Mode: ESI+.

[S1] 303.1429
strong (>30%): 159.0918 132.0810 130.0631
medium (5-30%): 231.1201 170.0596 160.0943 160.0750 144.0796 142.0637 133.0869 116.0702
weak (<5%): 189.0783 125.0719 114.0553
Small ions: 159.0918 C10H11N2+, 132.0810 C9H10N+, 116.0702 C5H10NO2+. Commonly read as 159.0918 (tryptophan immonium), though other structures fit. Retention time: 2.8 min.

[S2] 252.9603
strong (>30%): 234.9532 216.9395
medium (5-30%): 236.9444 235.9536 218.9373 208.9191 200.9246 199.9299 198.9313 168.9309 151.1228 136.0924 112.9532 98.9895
Reads as inorganic or metal-containing ion. This scan alone may not settle the call. Retention time: 2.1 min.

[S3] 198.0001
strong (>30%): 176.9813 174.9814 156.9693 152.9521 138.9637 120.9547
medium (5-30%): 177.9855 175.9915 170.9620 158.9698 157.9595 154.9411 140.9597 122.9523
Reads as inorganic or metal-containing ion. Retention time: 1.7 min.

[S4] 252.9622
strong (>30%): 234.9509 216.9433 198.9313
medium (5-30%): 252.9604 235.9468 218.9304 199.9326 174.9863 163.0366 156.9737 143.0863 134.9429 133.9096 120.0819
Reads as inorganic or metal-containing ion. This scan alone may not settle the call. Retention time: 1.3 min.

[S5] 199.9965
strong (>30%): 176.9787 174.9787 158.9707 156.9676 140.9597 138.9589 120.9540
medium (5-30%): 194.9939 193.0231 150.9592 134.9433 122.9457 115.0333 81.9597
Reads as inorganic or metal-containing ion. Retention time: 1.9 min.

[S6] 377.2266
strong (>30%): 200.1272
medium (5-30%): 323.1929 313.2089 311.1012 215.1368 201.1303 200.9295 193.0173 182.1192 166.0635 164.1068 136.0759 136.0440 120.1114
Best ion formula, uncertain: C17H33N2O7+. This scan alone may not settle the call. Retention time: 2.4 min.

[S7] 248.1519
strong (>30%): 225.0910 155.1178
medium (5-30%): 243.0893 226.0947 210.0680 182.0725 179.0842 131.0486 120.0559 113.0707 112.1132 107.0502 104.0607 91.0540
Small ions: 113.0707 C5H9N2O+. Retention time: 2.8 min.

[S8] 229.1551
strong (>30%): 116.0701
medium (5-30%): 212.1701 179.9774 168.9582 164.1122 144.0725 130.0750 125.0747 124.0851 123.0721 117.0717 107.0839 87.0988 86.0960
Fragment formulas: 116.0701 C5H10NO2+, 86.0960 C5H12N+. C11H21N2O3+; most likely C11H20N2O3 as [M+H]+. No structure assigned. Class: Carboxylic acids and derivatives. Retention time: 0.9 min.

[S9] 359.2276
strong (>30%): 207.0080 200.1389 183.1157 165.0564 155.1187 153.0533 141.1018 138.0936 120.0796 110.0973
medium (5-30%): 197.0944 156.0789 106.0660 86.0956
C16H31N4O5+; most likely C16H30N4O5 as [M+H]+. No structure assigned. This scan alone may not settle the call. Retention time: 2.8 min.
Ranked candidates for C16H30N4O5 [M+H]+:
Asn-Leu-Leu, CC(C)CC(NC(=O)C(CC(C)C)NC(=O)C(N)CC(N)=O)C(=O)O (0.24)
something else (0.76)

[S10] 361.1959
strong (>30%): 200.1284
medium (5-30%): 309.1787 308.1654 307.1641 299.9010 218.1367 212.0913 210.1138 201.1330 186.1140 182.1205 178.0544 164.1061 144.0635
Precursor loses 3 H2O to 307.1641. Best ion formula, uncertain: C16H29N2O7+. This scan alone may not settle the call. Retention time: 1.3 min.

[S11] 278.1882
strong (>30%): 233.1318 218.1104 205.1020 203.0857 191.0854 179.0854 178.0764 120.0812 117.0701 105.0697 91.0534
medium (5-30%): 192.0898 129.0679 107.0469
Precursor loses C2H7N to 233.1318. Best ion formula, uncertain: C20H24N+. This scan alone may not settle the call. Retention time: 2.9 min.

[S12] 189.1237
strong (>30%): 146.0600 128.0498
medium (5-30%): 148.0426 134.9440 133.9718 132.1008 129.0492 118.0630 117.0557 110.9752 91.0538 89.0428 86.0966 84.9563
Ion formula C8H17N2O3+; adduct and structure open. This scan alone may not settle the call. Some main peaks are unassigned, so the spectrum may be mixed. Retention time: 0.7 min.

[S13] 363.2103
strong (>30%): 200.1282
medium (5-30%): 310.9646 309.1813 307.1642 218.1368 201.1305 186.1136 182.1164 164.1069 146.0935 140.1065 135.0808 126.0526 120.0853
Best ion formula, uncertain: C16H31N2O7+. This scan alone may not settle the call. Retention time: 1.2 min.

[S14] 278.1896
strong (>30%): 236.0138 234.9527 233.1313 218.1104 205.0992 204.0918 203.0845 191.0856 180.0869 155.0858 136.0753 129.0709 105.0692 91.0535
Precursor loses C2H7N to 233.1313. Fragment formulas: 233.1313 C18H17+, 191.0856 C15H11+, 155.0858 C12H11+, 129.0709 C10H9+, 105.0692 C8H9+, 91.0535 C7H7+. Ion formula C20H24N+; adduct and structure open. Retention time: 0.8 min.

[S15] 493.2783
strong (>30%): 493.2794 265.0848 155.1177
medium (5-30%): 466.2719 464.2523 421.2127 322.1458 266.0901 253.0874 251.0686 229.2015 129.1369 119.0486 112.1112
[M+H]+ of C28H36N4O4; a weak lead is O=C1CC2NCCCNCCCCN(CCCN1)C(=O)C1c3c(cccc32)OC1c1ccc(O)cc1 or something close to it. Retention time: 3.0 min.
Ranked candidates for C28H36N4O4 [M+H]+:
O=C1C2c3cc(ccc3OC2c2ccc(O)cc2)C2CC(O)=NCCCN1CCCCNCCCN2 (0.27)
O=C1CC2NCCCNCCCCN(CCCN1)C(=O)C=Cc1ccc(O)c(c1)Oc1ccc2cc1 (0.15)
O=C1CC2NCCCNCCCCN(CCCN1)C(=O)C1c3c(cccc32)OC1c1ccc(O)cc1 (0.14)
something else (0.44)

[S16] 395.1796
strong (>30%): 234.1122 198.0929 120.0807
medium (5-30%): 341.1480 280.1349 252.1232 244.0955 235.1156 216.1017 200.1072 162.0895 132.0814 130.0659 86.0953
Precursor loses 3 H2O to 341.1480. Small ions: 132.0814 C9H10N+, 130.0659 C9H8N+, 120.0807 C8H10N+. Commonly read as 130.0659 (indole methylene), 120.0807 (phenylalanine immonium), though other structures fit. Retention time: 2.7 min.

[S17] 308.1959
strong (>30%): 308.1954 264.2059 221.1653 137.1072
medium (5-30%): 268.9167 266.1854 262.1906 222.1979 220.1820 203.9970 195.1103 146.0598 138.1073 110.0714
Precursor loses C2H2O to 266.1854, CO2 to 264.2059, CH2O2 to 262.1906. C16H26N3O3+; most likely C16H25N3O3 as [M+H]+. No structure assigned. This scan alone may not settle the call. Retention time: 0.8 min.

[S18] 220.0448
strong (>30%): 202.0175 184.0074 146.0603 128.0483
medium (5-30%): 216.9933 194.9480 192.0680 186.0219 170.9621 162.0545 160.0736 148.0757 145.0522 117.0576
Unassigned. Retention time: 2.5 min.

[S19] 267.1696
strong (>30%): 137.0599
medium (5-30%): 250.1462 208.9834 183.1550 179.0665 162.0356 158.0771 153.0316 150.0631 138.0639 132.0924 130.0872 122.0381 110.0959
Fragment formulas: 137.0599 C8H9O2+, 130.0872 C6H12NO2+, 110.0959 C7H12N+. C14H23N2O3+; most likely C14H22N2O3 as [M+H]+. No structure assigned. Class: Phenols. Retention time: 0.9 min.
Ranked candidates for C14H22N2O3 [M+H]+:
COc1cc(CCC(=O)NCCCCN)ccc1O (0.07)
2-[butyl-[(3-hydroxy-4-methoxyphenyl)methyl]amino]acetamide, CCCCN(CC(N)=O)Cc1ccc(OC)c(O)c1 (0.03)
something else (0.90)

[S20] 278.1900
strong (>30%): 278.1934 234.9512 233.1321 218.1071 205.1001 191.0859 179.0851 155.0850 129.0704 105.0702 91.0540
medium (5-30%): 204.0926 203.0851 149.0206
Precursor loses C2H7N to 233.1321. Peaks explained: 233.1321 C18H17+, 205.1001 C16H13+, 191.0859 C15H11+. Ion formula C20H24N+; adduct and structure open. Retention time: 1.9 min.

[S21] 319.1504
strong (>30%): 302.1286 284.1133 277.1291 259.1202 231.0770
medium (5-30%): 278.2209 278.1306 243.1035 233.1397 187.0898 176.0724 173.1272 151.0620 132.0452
Precursor loses H2O + NH3 to 284.1133. C14H19N6O3+; most likely C14H18N6O3 as [M+H]+. No structure assigned. This scan alone may not settle the call. Retention time: 2.0 min.

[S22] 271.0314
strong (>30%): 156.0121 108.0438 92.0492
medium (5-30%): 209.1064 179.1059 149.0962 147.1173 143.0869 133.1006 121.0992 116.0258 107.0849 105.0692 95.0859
Fragment formulas: 156.0121 C6H6NO2S+, 108.0438 C6H6NO+, 95.0859 C7H11+, 92.0492 C6H6N+. Likely sulfamethizole, Cc1nnc(NS(=O)(=O)c2ccc(N)cc2)s1 (C9H10N4O2S2, [M+H]+). Class: Benzene and substituted derivatives. Retention time: 2.7 min.
Ranked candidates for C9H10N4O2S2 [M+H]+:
sulfamethizole, Cc1nnc(NS(=O)(=O)c2ccc(N)cc2)s1 (0.79)
Cc1nsc(NS(=O)(=O)c2ccc(N)cc2)n1 (0.03)
something else (0.18)

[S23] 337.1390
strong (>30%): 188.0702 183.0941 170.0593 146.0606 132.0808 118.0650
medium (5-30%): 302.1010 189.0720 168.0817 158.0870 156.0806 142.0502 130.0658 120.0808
Precursor loses H2O + NH3 to 302.1010. Fragments: 188.0702 C11H10NO2+, 170.0593 C11H8NO+, 146.0606 C9H8NO+, 142.0502 C6H8NO3+, 132.0808 C9H10N+, 118.0650 C8H8N+. Best ion formula, uncertain: C16H21N2O6+. Retention time: 0.9 min.

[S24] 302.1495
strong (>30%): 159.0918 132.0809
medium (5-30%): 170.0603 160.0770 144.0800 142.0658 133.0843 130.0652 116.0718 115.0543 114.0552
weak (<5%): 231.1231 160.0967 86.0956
Peaks explained: 159.0918 C10H11N2+, 132.0809 C9H10N+, 130.0652 C9H8N+, 115.0543 C9H7+. Likely trp-pro, NC(Cc1c[nH]c2ccccc12)C(=O)N1CCCC1C(=O)O or a close isomer (C16H19N3O3, [M+H]+). Class: Carboxylic acids and derivatives. Retention time: 2.8 min.
Ranked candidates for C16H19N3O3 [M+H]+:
trp-pro, NC(Cc1c[nH]c2ccccc12)C(=O)N1CCCC1C(=O)O (0.82)
something else (0.18)

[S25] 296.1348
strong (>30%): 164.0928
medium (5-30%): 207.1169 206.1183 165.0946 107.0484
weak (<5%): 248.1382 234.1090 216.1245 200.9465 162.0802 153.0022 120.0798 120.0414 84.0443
Precursor loses C5H8O4 to 164.0928. Main product ions: 107.0484 C7H7O+, 84.0443 C4H6NO+. [M+H]+ of C12H17N5O4; a weak lead is N6,N6-Dimethyladenosine, CN(C)c1ncnc2c1ncn2C1OC(CO)C(O)C1O or something close to it. Class: Purine nucleosides. Retention time: 1.0 min.
Ranked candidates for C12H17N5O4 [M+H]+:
N6,N6-Dimethyladenosine, CN(C)c1ncnc2c1ncn2C1OC(CO)C(O)C1O (0.38)
CN(C)c1ncnc2ncn(C3OC(CO)C(O)C3O)c12 (0.06)
n6-ethyladenosine, CCNc1ncnc2c1ncn2C1OC(CO)C(O)C1O (0.04)
something else (0.52)

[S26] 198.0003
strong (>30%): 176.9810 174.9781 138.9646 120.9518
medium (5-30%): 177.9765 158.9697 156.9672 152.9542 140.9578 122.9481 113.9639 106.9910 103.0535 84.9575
Reads as inorganic or metal-containing ion. Retention time: 2.2 min.

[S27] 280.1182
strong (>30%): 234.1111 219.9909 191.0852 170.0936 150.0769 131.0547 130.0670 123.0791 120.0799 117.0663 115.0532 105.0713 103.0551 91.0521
Peaks explained: 120.0799 C8H10N+, 103.0551 C8H7+. Best ion formula, uncertain: C14H18NO5+. Retention time: 0.5 min.

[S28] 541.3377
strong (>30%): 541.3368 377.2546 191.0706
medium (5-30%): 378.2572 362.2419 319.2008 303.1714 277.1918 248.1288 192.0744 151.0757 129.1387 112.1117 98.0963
Assigned ions: 377.2546 C20H33N4O3+, 191.0706 C11H11O3+, 112.1117 C7H14N+. C30H45N4O5+; most likely C30H44N4O5 as [M+H]+. No structure assigned. Retention time: 2.9 min.

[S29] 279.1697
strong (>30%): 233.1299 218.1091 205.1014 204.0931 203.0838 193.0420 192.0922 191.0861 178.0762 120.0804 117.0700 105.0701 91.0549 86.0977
Fragment formulas: 233.1299 C13H17N2O2+, 120.0804 C8H10N+, 117.0700 C9H9+, 105.0701 C8H9+, 91.0549 C7H7+. Best ion formula, uncertain: C15H23N2O3+. Retention time: 2.9 min.

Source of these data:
Species: Mus musculus
Mass spectrometer: maXis
Time: day of treatment: d3
Material: feces
Method: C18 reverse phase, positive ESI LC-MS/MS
Treatment: GOS in drinking water
Treatment stage: Treatment
